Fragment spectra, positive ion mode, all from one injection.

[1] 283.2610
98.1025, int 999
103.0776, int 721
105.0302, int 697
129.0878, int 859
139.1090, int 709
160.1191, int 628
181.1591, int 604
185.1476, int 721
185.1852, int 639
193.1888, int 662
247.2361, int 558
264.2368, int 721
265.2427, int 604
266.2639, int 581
Ion formula C18H35O2+; adduct and structure open. This scan alone may not settle the call. Some main peaks are unassigned, so the spectrum may be mixed. Eluted at 6.4 min.

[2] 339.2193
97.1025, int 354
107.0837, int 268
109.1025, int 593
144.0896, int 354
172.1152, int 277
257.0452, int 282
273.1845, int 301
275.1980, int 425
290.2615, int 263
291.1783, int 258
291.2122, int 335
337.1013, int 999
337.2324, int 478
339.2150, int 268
Ion formula probably C16H35O5S+. This scan alone may not settle the call. Some main peaks are unassigned, so the spectrum may be mixed. Eluted at 6.4 min.

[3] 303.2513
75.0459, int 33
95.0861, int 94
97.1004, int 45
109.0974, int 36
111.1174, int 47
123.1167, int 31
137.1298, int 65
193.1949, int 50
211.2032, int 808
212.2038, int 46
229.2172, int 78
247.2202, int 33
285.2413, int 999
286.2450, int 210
A weak lead: MG 14:0, C17H34O4, [M+H]+. (p = 0.55). Eluted at 6.4 min.
Peaks:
285.2413 C17H33O3+ (H2O lost)
211.2032 C14H27O+ (C3H8O3 lost)
193.1949 C14H25+
97.1004 C7H13+

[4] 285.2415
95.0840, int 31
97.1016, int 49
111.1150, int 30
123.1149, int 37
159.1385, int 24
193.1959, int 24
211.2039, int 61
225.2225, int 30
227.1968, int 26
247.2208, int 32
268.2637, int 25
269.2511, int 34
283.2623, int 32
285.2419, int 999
Ion formula probably C17H33O3+. Eluted at 6.5 min.

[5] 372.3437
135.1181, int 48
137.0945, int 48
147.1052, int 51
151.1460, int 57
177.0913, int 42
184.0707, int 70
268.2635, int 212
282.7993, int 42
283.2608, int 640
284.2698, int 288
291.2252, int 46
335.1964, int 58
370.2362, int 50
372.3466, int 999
Ion formula probably C22H46NO3+. This scan alone may not settle the call. (p = 0.68). Eluted at 6.5 min.
Candidates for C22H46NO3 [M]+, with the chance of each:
2-hexadecanoyloxyethyl-(2-hydroxyethyl)-dimethylazanium, CCCCCCCCCCCCCCCC(=O)OCC[N+](C)(C)CCO (0.31)
not listed (0.69)
Peaks:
372.3466 C22H46NO3+ precursor
283.2608 C18H35O2+ (C4H11NO lost)
268.2635 C17H34NO+
151.1460 C11H19+
137.0945 C9H13O+

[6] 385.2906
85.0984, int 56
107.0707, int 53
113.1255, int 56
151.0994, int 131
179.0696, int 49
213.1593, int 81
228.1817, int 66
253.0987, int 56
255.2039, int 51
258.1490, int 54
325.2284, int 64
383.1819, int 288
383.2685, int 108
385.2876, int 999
Ion formula C20H42NaO5+; adduct and structure open. Another ion of the same compound would help confirm this. Eluted at 6.5 min.

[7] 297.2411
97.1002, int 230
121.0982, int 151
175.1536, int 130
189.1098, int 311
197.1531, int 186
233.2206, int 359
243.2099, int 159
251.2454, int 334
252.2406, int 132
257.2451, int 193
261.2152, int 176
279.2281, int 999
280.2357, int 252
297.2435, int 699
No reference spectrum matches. Formula: undetermined. Precursor loses 3 H2O to 243.2099. Fragments with one fitting formula: 97.1002 C7H13+. Eluted at 6.5 min.

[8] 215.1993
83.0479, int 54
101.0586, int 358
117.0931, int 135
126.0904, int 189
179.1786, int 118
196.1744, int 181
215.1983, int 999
Ion formula probably C13H27O2+. (p = 0.65). Eluted at 6.5 min.
Candidates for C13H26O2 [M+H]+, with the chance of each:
5-methylhexyl hexanoate, CCCCCC(=O)OCCCCC(C)C (0.08)
heptyl hexanoate, CCCCCCCOC(=O)CCCCC (0.04)
2-methylhexyl hexanoate, CCCCCC(=O)OCC(C)CCCC (0.03)
not listed (0.85)
Peaks:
215.1983 C13H27O2+ precursor
179.1786 C13H23+ (2 H2O lost)
101.0586 C5H9O2+
83.0479 C5H7O+

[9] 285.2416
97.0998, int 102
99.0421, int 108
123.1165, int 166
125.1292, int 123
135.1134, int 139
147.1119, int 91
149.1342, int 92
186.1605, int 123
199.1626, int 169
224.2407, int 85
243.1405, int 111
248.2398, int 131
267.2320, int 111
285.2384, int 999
Ion formula probably C17H33O3+. Eluted at 6.5 min.

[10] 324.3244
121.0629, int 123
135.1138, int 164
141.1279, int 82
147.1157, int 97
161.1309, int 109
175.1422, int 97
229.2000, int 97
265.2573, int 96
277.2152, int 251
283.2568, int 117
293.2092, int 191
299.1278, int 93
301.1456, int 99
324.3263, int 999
Ion formula probably C21H42NO+. This scan alone may not settle the call. Eluted at 6.5 min.

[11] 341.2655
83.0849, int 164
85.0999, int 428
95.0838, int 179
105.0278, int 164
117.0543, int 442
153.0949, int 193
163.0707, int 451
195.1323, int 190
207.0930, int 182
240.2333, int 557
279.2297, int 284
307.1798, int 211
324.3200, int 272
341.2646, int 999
Ion formula probably C20H37O4+. This scan alone may not settle the call. Eluted at 6.5 min.

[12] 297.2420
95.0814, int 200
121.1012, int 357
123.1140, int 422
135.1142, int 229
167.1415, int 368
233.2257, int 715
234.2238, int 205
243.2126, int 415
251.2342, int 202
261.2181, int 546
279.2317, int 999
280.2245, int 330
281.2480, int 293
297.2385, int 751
Ion formula C18H33O3+; adduct and structure open. Eluted at 6.5 min.

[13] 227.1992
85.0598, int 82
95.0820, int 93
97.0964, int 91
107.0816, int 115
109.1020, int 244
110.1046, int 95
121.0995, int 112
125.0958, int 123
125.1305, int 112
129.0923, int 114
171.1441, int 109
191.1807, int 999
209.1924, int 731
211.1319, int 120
Ion formula C14H27O2+; adduct and structure open. This scan alone may not settle the call. Eluted at 6.5 min.

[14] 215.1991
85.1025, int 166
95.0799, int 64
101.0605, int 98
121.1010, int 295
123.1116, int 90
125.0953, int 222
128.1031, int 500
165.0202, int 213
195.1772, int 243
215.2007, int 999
Ion formula C13H27O2+; adduct and structure open. This scan alone may not settle the call. Eluted at 6.5 min.

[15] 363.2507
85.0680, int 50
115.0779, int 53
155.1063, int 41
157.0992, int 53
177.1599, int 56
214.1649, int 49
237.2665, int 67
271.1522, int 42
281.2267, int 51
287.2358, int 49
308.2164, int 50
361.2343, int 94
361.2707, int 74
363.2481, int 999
Ion formula probably C22H35O4+. Eluted at 6.5 min.

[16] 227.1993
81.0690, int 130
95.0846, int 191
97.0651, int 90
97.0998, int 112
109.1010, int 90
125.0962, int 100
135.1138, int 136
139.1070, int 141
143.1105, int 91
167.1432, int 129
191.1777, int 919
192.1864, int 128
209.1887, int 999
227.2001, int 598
Tentatively delta-Tetradecalactone, CCCCCCCCCC1CCCC(=O)O1 or a related isomer (C14H26O2, [M+H]+). (p = 0.51). Eluted at 6.5 min.
Candidates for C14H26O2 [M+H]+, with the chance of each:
delta-Tetradecalactone, CCCCCCCCCC1CCCC(=O)O1 (0.36)
gamma-Tetradecalactone, CCCCCCCCCCC1CCC(=O)O1 (0.07)
8-heptyloxocan-2-one, CCCCCCCC1CCCCCC(=O)O1 (0.04)
not listed (0.53)
Peaks:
227.2001 C14H27O2+ precursor
209.1887 C14H25O+ (H2O lost)
191.1777 C14H23+ (2 H2O lost)
125.0962 C8H13O+
109.1010 C8H13+
97.0998 C7H13+
97.0651 C6H9O+
95.0846 C7H11+
81.0690 C6H9+

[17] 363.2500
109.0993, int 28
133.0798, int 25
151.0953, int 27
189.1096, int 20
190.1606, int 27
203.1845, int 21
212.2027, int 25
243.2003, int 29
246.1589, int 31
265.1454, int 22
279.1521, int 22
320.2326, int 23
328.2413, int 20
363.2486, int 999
Ion formula probably C22H35O4+. This scan alone may not settle the call. Eluted at 6.5 min.

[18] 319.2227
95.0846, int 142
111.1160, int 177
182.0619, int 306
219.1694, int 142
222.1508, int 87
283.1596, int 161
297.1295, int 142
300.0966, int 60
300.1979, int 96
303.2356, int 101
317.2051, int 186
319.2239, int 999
Ion formula probably C18H32NaO3+. Eluted at 6.6 min.

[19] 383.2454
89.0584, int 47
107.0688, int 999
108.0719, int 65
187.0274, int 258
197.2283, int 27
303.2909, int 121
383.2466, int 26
Tentatively 2-(2-tetradecoxyethoxy)ethyl hydrogen sulfate, CCCCCCCCCCCCCCOCCOCCOS(=O)(=O)O or a related isomer (C18H38O6S, [M+H]+). Likely class: Organic sulfuric acids and derivatives. This scan alone may not settle the call. (p = 0.53). Eluted at 6.6 min.
Candidates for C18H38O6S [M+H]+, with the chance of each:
2-(2-tetradecoxyethoxy)ethyl hydrogen sulfate, CCCCCCCCCCCCCCOCCOCCOS(=O)(=O)O (0.53)
not listed (0.47)
Peaks:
383.2466 C18H39O6S+ precursor
107.0688 C4H11O3+
89.0584 C4H9O2+

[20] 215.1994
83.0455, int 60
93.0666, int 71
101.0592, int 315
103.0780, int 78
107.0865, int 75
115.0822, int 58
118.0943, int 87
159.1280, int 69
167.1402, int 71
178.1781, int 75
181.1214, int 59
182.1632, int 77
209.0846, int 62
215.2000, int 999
Ion C13H27O2+, likely [M+H]+ of C13H26O2; structure open. Eluted at 6.6 min.

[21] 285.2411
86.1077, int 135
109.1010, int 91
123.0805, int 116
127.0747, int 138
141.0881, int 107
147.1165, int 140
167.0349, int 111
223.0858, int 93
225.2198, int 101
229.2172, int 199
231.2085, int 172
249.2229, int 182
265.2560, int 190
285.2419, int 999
Ion formula probably C17H33O3+. Eluted at 6.6 min.

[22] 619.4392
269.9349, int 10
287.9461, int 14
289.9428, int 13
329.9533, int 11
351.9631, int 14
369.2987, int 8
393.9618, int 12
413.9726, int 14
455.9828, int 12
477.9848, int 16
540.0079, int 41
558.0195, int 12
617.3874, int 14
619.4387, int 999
Ion formula probably C31H64NaO10+. Another ion of the same compound would help confirm this. Eluted at 6.6 min.

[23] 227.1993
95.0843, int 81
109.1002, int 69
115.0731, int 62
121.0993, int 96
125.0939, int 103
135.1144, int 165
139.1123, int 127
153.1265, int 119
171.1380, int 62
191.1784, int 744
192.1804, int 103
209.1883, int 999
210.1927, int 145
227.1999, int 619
Tentatively delta-Tetradecalactone, CCCCCCCCCC1CCCC(=O)O1 or a related isomer (C14H26O2, [M+H]+). Likely class: Lactones. (p = 0.51). Eluted at 6.6 min.
Candidates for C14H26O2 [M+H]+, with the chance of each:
delta-Tetradecalactone, CCCCCCCCCC1CCCC(=O)O1 (0.36)
gamma-Tetradecalactone, CCCCCCCCCCC1CCC(=O)O1 (0.07)
8-heptyloxocan-2-one, CCCCCCCC1CCCCCC(=O)O1 (0.04)
not listed (0.53)
Peaks:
227.1999 C14H27O2+ precursor
209.1883 C14H25O+ (H2O lost)
191.1784 C14H23+ (2 H2O lost)
171.1380 C10H19O2+ (C4H8 lost)
153.1265 C10H17O+ (C4H10O lost)
121.0993 C9H13+
109.1002 C8H13+
95.0843 C7H11+

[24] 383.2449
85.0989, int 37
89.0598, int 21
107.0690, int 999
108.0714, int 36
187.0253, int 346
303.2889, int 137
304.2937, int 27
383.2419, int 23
[M+H]+ of C18H38O6S; probably 2-(2-tetradecoxyethoxy)ethyl hydrogen sulfate, CCCCCCCCCCCCCCOCCOCCOS(=O)(=O)O or a near isomer. Likely class: Organic sulfuric acids and derivatives. (p = 0.75). Eluted at 6.6 min.
Candidates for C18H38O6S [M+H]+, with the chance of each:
2-(2-tetradecoxyethoxy)ethyl hydrogen sulfate, CCCCCCCCCCCCCCOCCOCCOS(=O)(=O)O (0.75)
not listed (0.25)
Peaks:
383.2419 C18H39O6S+ precursor
303.2889 C18H39O3+ (SO3 lost)
187.0253 C4H11O6S+
107.0690 C4H11O3+

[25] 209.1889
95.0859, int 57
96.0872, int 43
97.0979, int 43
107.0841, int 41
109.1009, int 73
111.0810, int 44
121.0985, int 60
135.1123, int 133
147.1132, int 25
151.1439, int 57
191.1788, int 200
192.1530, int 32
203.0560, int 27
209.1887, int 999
Ion formula C14H25O+; adduct and structure open. This scan alone may not settle the call. Eluted at 6.6 min.

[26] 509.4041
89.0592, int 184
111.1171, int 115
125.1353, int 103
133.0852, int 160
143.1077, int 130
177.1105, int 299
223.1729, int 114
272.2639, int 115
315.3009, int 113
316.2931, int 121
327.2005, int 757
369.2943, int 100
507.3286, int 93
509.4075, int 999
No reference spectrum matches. Ranked ion formulas (unconfirmed): C27H57O8+, score 0.23. Fragments with one fitting formula: 111.1171 C8H15+, 89.0592 C4H9O2+. Possible markers: 89.0592 (polyethylene glycol unit). Eluted at 6.6 min.

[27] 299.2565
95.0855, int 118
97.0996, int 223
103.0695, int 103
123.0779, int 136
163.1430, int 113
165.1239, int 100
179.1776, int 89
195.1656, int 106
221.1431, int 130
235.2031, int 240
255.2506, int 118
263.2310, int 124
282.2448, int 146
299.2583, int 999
Ion C18H35O3+, likely [M+H]+ of C18H34O3; structure open. Eluted at 6.6 min.

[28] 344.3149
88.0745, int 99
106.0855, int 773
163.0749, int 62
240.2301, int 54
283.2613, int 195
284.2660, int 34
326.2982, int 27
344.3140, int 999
[M+H]+ of C20H41NO3; probably N,N-bis(2-hydroxyethyl)hexadecanamide, CCCCCCCCCCCCCCCC(=O)N(CCO)CCO or a near isomer. (p = 0.77). Eluted at 6.6 min.
Candidates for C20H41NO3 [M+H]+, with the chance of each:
N,N-bis(2-hydroxyethyl)hexadecanamide, CCCCCCCCCCCCCCCC(=O)N(CCO)CCO (0.77)
not listed (0.23)
Peaks:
344.3140 C20H42NO3+ precursor
283.2613 C18H35O2+ (C2H7NO lost)
240.2301 C15H30NO+
106.0855 C4H12NO2+
88.0745 C4H10NO+

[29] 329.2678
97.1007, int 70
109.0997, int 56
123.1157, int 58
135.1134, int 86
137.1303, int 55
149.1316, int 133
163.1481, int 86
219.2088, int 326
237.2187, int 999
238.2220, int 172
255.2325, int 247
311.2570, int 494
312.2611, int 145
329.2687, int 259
Probably MG 16:1, C19H36O4, as [M+H]+. (p = 0.77). Eluted at 6.7 min.
Peaks:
329.2687 C19H37O4+ precursor
311.2570 C19H35O3+ (H2O lost)
237.2187 C16H29O+ (C3H8O3 lost)
219.2088 C16H27+
163.1481 C12H19+
149.1316 C11H17+
137.1303 C10H17+
123.1157 C9H15+
109.0997 C8H13+
97.1007 C7H13+

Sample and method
Organism: Homo sapiens
MS platform: maXis
Preparation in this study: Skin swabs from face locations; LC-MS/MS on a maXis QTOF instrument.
Run details: time: day 1, 0 hours after first use; treatment: Colgate facial cleanser; material: facial skin swab
Title: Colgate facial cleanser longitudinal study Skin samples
Tags: Facial cleanser, skin, temporal
